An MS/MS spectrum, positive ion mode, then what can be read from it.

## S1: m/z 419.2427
57.070 224 C4H9+
67.054 163 C5H7+
69.070 131 C5H9+
71.085 405 C5H11+
81.070 325 C6H9+
85.101 164 C6H13+
91.054 165 C7H7+
93.070 180 C7H9+
95.085 314 C7H11+
107.085 143 C8H11+
109.101 141 C8H13+
119.049 161 C8H7O+
123.044 151 C7H7O2+
136.076 747
137.079 165
149.023 359 C8H5O3+
154.063 124 C8H10O3+•
165.054 347 C9H9O3+
182.081 589
183.084 116
197.081 999 C10H13O4+
401.225 123
Interpretation: Tentative composition C24H35O6+. tR 7.8 min.

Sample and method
Organism or sample type: Mus musculus
MS platform: Q Exactive
Project: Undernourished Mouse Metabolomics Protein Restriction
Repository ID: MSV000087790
